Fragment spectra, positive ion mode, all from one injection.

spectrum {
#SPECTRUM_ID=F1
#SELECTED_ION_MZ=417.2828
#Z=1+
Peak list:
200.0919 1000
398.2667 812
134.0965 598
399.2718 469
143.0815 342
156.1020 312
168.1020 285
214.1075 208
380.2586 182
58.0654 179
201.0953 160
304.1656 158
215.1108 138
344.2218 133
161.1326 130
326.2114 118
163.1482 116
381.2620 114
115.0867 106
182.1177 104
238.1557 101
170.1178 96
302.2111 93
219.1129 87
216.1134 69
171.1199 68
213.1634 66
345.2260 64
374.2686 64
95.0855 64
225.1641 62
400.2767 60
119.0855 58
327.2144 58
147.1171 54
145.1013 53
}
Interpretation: Likely formula C25H37NO4 ([M+H]+, ion C25H38NO4+). What was isolated is the M+1 isotope of that ion. Eluted at 9.2 min.

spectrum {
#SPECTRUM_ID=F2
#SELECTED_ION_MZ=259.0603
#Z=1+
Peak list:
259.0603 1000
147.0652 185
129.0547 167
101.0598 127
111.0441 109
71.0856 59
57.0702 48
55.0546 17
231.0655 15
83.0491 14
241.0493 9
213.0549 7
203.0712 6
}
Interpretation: Tentative composition C14H11O5+. Eluted at 9.2 min.

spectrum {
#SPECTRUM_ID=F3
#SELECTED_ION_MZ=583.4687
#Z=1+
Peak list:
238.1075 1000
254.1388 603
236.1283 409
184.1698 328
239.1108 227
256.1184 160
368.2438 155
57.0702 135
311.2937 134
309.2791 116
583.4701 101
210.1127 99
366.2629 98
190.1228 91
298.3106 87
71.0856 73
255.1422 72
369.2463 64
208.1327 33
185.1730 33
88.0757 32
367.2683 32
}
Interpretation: Fragments with one fitting formula: 71.0856 C5H11+, 57.0702 C4H9+. Tentative formulas, best first: C33H63N2O6+ (85% of fragment height). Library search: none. Eluted at 9.2 min.

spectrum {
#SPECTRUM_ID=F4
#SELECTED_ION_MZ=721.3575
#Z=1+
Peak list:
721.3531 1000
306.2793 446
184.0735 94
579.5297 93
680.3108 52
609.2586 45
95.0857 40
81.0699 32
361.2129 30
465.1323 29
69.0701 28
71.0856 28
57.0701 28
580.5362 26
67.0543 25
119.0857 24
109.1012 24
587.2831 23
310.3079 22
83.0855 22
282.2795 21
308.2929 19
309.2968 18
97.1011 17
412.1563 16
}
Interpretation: Fragments with one fitting formula: 119.0857 C9H11+, 109.1012 C8H13+, 95.0857 C7H11+, 81.0699 C6H9+, 71.0856 C5H11+, 69.0701 C5H9+, 67.0543 C5H7+, 57.0701 C4H9+. No confident formula. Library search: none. Eluted at 9.2 min.

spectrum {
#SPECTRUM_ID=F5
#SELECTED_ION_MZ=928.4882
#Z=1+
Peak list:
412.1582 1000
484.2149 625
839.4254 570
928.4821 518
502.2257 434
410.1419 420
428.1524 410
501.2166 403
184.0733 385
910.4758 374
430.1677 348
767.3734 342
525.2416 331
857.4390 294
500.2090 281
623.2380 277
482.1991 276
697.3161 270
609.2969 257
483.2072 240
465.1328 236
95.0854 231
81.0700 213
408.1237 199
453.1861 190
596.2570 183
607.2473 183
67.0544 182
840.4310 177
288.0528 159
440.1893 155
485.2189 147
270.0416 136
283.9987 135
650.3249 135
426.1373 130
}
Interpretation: Mass differences fit H2O to 910.4758. Fragments with one fitting formula: 95.0854 C7H11+, 81.0700 C6H9+, 67.0544 C5H7+. No confident formula. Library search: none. Eluted at 9.2 min.

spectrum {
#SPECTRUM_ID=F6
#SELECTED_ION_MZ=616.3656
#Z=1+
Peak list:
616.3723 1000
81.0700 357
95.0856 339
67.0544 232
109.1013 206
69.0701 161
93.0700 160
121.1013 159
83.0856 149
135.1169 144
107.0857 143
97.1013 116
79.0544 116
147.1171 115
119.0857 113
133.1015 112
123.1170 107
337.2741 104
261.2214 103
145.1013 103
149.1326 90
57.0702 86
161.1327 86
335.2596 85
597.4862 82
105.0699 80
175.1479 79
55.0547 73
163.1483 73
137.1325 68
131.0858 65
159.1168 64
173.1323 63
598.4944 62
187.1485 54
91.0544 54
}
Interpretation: Fragments with one fitting formula: 173.1323 C13H17+, 163.1483 C12H19+, 161.1327 C12H17+, 159.1168 C12H15+, 149.1326 C11H17+, 147.1171 C11H15+, 145.1013 C11H13+, 137.1325 C10H17+, 135.1169 C10H15+, 133.1015 C10H13+, 131.0858 C10H11+, 123.1170 C9H15+, 121.1013 C9H13+, 119.0857 C9H11+, 109.1013 C8H13+, 107.0857 C8H11+, 105.0699 C8H9+, 97.1013 C7H13+, 95.0856 C7H11+, 93.0700 C7H9+, 91.0544 C7H7+, 83.0856 C6H11+, 81.0700 C6H9+, 79.0544 C6H7+, 69.0701 C5H9+, 67.0544 C5H7+, 57.0702 C4H9+, 55.0547 C4H7+. No confident formula. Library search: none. Eluted at 9.2 min.

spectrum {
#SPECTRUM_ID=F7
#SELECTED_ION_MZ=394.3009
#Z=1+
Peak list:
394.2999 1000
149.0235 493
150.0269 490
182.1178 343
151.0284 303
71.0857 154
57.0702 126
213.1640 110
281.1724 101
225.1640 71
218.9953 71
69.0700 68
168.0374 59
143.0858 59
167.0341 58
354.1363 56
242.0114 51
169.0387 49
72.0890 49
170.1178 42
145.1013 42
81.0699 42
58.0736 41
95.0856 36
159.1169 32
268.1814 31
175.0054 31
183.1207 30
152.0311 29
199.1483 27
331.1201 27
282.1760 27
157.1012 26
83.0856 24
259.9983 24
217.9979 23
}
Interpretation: Tentative composition C22H42NaO4+. What was isolated is the M+1 isotope of that ion. Eluted at 9.2 min.

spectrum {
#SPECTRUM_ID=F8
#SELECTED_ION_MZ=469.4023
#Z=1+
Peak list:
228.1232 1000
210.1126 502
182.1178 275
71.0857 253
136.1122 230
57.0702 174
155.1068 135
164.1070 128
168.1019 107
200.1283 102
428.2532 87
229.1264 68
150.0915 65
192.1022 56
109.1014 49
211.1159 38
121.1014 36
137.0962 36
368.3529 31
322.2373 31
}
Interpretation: Fragments with one fitting formula: 164.1070 C10H14NO+, 155.1068 C9H15O2+, 150.0915 C9H12NO+, 136.1122 C9H14N+, 71.0857 C5H11+, 57.0702 C4H9+. No confident formula. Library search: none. Eluted at 9.2 min.

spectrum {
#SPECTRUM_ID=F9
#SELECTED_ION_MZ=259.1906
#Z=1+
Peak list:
129.0547 1000 "C6H9O3+"
111.0441 707 "C6H7O2+"
101.0598 638 "C5H9O2+"
147.0653 627 "C6H11O4+"
71.0857 285 "C5H11+"
57.0702 228 "C4H9+"
55.0546 76 "C4H7+"
83.0492 74 "C5H7O+"
130.0581 31
}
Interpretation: [M+H]+ of C14H26O4; probably Mono(2-ethylhexyl) adipate, CCCCC(CC)COC(=O)CCCCC(=O)O or a near isomer. Likely class: Fatty Acyls. Eluted at 9.2 min.
Ranked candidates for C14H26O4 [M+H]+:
Mono(2-ethylhexyl) adipate, CCCCC(CC)COC(=O)CCCCC(=O)O, p=0.40
Diisobutyl adipate, CC(C)COC(=O)CCCCC(=O)OCC(C)C, p=0.04
something else, p=0.56

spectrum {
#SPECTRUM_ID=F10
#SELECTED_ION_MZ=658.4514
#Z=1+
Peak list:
325.0918 1000 "C15H17O8+"
263.0916 993 "C14H15O5+"
233.0809 944 "C13H13O4+"
307.0813 868 "C15H15O7+"
317.1384 865 "C18H21O5+"
219.0653 857 "C12H11O4+"
261.0759 850 "C14H13O5+"
279.0866 786 "C14H15O6+"
381.1544 765
437.2175 697
289.1436 682 "C17H21O4+"
215.0702 605 "C13H11O3+"
335.1490 560 "C18H23O6+"
391.2113 516
235.0966 486 "C13H15O4+"
187.0755 434 "C12H11O2+"
275.1280 421 "C16H19O4+"
217.0860 400 "C13H13O3+"
243.0654 340 "C14H11O4+"
245.0811 277 "C14H13O4+"
189.0911 258 "C12H13O2+"
95.0856 196 "C7H11+"
289.0717 192 "C15H13O6+"
465.2833 191
567.3528 181
297.0970 177 "C14H17O7+"
363.2161 176
207.1015 170 "C12H15O3+"
227.1279 168 "C12H19O4+"
173.0597 157 "C11H9O2+"
385.2222 150 "C20H33O7+"
363.1439 141
261.1487 125 "C16H21O3+"
409.2218 117
205.0860 117 "C12H13O3+"
189.1119 108 "C9H17O4+"
}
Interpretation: Tentative composition C35H64NO10+. Eluted at 9.3 min.

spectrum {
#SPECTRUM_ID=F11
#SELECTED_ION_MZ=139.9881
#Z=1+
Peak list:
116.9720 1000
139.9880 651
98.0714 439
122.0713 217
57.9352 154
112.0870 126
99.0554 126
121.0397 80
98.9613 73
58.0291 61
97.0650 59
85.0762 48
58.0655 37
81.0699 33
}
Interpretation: No confident formula. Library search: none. Eluted at 9.3 min.

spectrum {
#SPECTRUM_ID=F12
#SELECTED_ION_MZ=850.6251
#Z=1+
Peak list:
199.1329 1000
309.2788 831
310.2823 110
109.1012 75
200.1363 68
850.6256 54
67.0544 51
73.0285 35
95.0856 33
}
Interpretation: Fragments with one fitting formula: 109.1012 C8H13+, 67.0544 C5H7+. No confident formula. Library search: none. Eluted at 9.3 min.

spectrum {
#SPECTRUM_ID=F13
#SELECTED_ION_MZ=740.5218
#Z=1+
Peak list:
306.2791 1000 "C20H36NO+"
337.2736 199 "C21H37O3+"
307.2824 132
599.5032 70 "C39H67O4+"
81.0699 64 "C6H9+"
95.0855 60 "C7H11+"
67.0544 49 "C5H7+"
69.0700 37
109.1013 31
}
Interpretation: Tentatively LNAPE 18:2/N-18:2, CCCCCC=CCC=CCCCCCCCC(=O)NCCOP(=O)(O)OCC(O)COC(=O)CCCCCCCC=CCC=CCCCCC or a related isomer (C41H74NO8P, [M+H]+). Likely class: Glycerophospholipids. Eluted at 9.3 min.
Ranked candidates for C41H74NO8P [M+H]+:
LNAPE 18:2/N-18:2, CCCCCC=CCC=CCCCCCCCC(=O)NCCOP(=O)(O)OCC(O)COC(=O)CCCCCCCC=CCC=CCCCCC, p=0.63
something else, p=0.37

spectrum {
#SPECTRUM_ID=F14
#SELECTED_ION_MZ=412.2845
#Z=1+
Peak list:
214.1073 1000
182.1176 716 "C10H16NO2+"
412.2842 653 "C26H38NO3+ precursor"
394.2737 294 "C26H36NO2+"
170.1175 170 "C9H16NO2+"
213.1637 149 "C16H21+"
225.1638 99 "C17H21+"
196.0967 97 "C10H14NO3+"
384.2897 94 "C25H38NO2+"
231.1742 93 "C16H23O+"
217.1949 83 "C16H25+"
143.0855 78 "C11H11+"
196.1334 70 "C11H18NO2+"
224.1643 68 "C13H22NO2+"
215.1107 66
395.2772 54
109.1012 47 "C8H13+"
201.1638 46 "C15H21+"
183.1207 45
119.0855 44 "C9H11+"
243.1740 40 "C17H23O+"
97.0648 39
95.0855 39
161.1324 35
199.1481 32
140.0343 31
}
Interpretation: Ion formula C26H38NO3+; adduct and structure open. Likely class: Prenol lipids. Eluted at 9.3 min.

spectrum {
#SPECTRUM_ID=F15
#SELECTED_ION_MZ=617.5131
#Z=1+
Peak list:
617.5136 1000 "C39H69O5+ precursor"
81.0699 396 "C6H9+"
95.0855 395 "C7H11+"
67.0544 255 "C5H7+"
109.1013 254 "C8H13+"
69.0700 181 "C5H9+"
83.0855 179 "C6H11+"
121.1012 177 "C9H13+"
599.5024 161 "C39H67O4+"
93.0699 161 "C7H9+"
135.1169 147 "C10H15+"
97.1012 138 "C7H13+"
107.0856 135 "C8H11+"
123.1168 130 "C9H15+"
339.2893 124 "C21H39O3+"
149.1325 107 "C11H17+"
261.2215 106 "C18H29O+"
335.2579 92 "C21H35O3+"
133.1012 90 "C10H13+"
55.0546 90 "C4H7+"
119.0856 85 "C9H11+"
525.4670 85 "C36H61O2+"
337.2736 80 "C21H37O3+"
57.0702 74 "C4H9+"
79.0543 73 "C6H7+"
105.0700 70 "C8H9+"
161.1325 70 "C12H17+"
137.1326 70 "C10H17+"
163.1481 69 "C12H19+"
147.1168 68 "C11H15+"
131.0857 65 "C10H11+"
145.1013 62 "C11H13+"
173.1322 60 "C13H17+"
543.4774 59 "C36H63O3+"
306.2790 59
159.1168 57 "C12H15+"
}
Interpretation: Tentative composition C39H69O5+. Eluted at 9.3 min.

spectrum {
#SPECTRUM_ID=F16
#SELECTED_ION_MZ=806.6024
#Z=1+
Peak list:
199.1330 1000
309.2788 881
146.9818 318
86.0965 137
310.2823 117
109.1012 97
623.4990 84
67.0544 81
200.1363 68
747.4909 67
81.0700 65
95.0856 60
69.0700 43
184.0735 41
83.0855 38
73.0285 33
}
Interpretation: Fragments with one fitting formula: 109.1012 C8H13+, 95.0856 C7H11+, 86.0965 C5H12N+, 81.0700 C6H9+, 67.0544 C5H7+. No confident formula. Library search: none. Eluted at 9.4 min.

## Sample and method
Acquired on: Q Exactive
Run type: blank
Method: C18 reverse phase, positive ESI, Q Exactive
Study: Chemical and Genetic Fungal Diversity
Keywords: LCMS, ALTERNARIA
MassIVE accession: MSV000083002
